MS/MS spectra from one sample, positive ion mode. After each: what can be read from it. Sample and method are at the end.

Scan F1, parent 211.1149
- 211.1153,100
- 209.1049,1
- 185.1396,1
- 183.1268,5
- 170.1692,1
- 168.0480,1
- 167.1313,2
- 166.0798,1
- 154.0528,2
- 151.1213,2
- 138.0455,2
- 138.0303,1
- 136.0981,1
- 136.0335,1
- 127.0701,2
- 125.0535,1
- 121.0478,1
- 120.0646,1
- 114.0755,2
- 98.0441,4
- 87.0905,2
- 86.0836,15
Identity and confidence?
By mass alone: 87.0905 C4H11N2+. Formula: undetermined. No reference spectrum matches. Elutes at 8.2 min.

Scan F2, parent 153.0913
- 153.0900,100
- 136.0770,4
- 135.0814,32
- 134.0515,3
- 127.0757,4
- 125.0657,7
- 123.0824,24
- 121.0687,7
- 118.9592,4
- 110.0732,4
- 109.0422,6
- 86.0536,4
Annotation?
C9H13O2+; most likely C9H12O2 as [M+H]+. No structure assigned. Elutes at 9.3 min.

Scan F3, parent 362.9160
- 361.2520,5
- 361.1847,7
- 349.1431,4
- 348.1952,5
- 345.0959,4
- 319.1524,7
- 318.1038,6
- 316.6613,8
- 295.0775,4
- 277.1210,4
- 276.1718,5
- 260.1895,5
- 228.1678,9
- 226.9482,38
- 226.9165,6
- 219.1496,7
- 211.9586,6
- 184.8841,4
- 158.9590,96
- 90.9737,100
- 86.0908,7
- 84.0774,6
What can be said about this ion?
Reads as inorganic or metal-containing ion. (p = 0.80). Elutes at 10.0 min.

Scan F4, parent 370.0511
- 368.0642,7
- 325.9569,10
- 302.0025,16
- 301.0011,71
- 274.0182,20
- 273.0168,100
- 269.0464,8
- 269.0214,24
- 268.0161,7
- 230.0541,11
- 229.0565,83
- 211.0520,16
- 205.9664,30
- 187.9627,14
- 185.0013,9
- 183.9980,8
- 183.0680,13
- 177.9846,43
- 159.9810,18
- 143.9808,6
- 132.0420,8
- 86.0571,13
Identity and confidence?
Probably not a sample metabolite as such: iron adduct ion, FeC15H22O5S+. (p = 0.72). Elutes at 3.4 min.

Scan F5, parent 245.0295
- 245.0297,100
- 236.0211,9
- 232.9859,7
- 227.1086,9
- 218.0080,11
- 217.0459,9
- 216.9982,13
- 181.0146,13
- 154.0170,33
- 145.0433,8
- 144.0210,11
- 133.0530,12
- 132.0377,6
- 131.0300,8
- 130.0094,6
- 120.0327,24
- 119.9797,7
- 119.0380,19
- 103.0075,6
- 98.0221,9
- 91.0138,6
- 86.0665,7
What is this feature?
Neutral losses: C2H4 to 216.9982, CH2O2 + H2O to 181.0146. Formula: undetermined. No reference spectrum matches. Elutes at 3.9 min.

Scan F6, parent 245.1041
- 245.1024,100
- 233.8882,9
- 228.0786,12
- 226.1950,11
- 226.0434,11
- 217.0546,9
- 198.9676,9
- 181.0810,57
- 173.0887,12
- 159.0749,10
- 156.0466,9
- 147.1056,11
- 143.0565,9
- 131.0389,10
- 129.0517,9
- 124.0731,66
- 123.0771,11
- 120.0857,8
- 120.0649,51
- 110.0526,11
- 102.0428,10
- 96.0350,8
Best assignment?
Neutral losses: NH3 to 228.0786. Formula: undetermined. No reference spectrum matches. Elutes at 8.8 min.

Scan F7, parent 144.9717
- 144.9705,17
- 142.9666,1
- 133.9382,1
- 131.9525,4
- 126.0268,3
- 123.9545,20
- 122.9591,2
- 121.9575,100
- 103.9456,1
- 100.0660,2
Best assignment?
Reads as inorganic or metal-containing ion. (p = 0.80). Elutes at 9.4 min.

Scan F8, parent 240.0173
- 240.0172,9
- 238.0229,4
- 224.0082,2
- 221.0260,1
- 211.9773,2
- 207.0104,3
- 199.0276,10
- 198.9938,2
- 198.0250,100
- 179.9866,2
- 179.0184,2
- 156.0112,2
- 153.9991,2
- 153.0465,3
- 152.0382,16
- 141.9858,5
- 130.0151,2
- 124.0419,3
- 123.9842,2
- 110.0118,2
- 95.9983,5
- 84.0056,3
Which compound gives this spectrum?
Reads as metal adduct ion. (p = 0.53). Elutes at 3.3 min.

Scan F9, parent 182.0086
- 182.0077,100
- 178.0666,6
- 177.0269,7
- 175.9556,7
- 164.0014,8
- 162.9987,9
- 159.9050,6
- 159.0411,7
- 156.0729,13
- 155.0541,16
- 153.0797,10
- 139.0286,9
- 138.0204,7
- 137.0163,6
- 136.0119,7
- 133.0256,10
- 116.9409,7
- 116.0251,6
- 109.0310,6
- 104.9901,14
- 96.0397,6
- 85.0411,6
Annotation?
Formula: undetermined. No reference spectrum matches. Elutes at 3.9 min.

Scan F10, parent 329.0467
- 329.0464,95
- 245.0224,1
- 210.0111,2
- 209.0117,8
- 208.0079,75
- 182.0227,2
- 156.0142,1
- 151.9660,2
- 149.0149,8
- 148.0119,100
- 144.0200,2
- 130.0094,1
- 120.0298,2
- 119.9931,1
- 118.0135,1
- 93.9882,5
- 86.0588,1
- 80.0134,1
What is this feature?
Candidate ion formulas, none certain: C12H13N2O7S+ (score 0.09, explains 100%). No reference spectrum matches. Elutes at 3.5 min.

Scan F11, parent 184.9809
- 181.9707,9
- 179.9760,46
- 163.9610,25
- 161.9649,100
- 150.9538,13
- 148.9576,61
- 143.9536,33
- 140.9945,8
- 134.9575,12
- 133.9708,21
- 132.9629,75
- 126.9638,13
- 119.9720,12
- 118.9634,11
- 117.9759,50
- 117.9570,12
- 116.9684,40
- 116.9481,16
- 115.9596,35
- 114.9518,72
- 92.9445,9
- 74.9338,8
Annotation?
Reads as inorganic or metal-containing ion. (p = 0.80). Elutes at 10.0 min.

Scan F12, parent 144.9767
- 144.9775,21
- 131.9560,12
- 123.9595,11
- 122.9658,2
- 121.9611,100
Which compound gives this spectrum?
Reads as inorganic or metal-containing ion. (p = 0.80). Elutes at 9.9 min.

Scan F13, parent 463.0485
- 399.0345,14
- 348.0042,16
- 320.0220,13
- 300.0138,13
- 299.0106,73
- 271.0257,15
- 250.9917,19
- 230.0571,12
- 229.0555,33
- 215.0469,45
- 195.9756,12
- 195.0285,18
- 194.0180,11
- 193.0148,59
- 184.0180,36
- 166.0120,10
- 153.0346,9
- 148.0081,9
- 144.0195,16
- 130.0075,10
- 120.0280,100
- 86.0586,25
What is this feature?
Neutral losses: CH2O2 + H2O to 399.0345. By mass alone: 86.0586 C4H8NO+. Candidate ion formulas, none certain: C16H19N2O10S2+ (score 0.15, explains 100%). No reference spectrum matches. Elutes at 3.5 min.

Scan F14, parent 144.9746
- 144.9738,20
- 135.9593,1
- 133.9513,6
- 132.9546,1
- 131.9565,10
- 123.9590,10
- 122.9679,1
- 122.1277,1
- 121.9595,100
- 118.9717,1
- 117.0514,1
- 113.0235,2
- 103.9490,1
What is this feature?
Reads as inorganic or metal-containing ion. (p = 0.80). Elutes at 9.7 min.

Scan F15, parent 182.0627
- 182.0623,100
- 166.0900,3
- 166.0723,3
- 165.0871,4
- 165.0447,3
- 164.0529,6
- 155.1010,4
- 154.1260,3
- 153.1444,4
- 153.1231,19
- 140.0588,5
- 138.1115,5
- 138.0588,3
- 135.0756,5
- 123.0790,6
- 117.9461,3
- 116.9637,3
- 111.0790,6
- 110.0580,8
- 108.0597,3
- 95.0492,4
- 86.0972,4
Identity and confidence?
Neutral losses: H2O to 164.0529. Formula: undetermined. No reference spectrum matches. Elutes at 8.9 min.

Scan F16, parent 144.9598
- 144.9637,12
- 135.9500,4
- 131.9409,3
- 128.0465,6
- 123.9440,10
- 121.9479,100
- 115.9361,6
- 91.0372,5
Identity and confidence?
Reads as inorganic or metal-containing ion. This scan alone may not settle the call. (p = 0.51). Elutes at 8.0 min.

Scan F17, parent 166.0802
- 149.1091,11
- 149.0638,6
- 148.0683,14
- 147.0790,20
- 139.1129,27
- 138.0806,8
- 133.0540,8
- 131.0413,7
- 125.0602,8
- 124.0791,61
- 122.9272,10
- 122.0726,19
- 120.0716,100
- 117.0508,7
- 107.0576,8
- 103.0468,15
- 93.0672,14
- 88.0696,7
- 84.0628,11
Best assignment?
Neutral losses: H2O to 148.0683. Formula: undetermined. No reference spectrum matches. Elutes at 9.6 min.

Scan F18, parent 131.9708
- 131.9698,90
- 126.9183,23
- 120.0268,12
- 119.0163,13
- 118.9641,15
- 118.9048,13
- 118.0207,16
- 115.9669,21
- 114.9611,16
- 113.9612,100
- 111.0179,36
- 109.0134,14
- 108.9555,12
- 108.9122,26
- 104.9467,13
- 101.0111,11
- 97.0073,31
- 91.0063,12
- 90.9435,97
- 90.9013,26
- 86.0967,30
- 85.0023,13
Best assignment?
Reads as inorganic or metal-containing ion. This scan alone may not settle the call. (p = 0.78). Elutes at 10.1 min.

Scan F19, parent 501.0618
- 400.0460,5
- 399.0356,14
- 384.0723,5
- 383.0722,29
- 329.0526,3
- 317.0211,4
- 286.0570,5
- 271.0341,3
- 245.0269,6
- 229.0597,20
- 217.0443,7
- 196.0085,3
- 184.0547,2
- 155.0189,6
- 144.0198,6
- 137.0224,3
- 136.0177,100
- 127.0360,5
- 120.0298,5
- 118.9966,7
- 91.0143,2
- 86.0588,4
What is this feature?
Candidate ion formulas, none certain: C19H21N2O10S2+ (score 0.08, explains 100%). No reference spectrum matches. Elutes at 3.7 min.

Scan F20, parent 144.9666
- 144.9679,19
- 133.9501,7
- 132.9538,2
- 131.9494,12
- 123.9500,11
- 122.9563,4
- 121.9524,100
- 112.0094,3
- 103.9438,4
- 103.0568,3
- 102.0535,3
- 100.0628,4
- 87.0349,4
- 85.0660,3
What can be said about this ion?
Reads as inorganic or metal-containing ion. (p = 0.80). Elutes at 8.8 min.

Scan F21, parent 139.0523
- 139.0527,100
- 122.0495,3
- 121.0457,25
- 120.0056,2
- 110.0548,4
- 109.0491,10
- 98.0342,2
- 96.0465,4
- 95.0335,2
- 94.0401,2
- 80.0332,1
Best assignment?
Neutral losses: HNCO to 96.0465. Formula: undetermined. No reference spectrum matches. Elutes at 6.4 min.

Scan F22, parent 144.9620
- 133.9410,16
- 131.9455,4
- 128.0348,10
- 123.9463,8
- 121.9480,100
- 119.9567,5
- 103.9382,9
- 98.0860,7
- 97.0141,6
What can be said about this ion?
Reads as inorganic or metal-containing ion. (p = 0.80). Elutes at 8.3 min.

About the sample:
Source given for the study: Escherichia coli
MS platform: maXis 4G
This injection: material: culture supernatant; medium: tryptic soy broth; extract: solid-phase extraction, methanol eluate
Project: AMG Bloom Attack
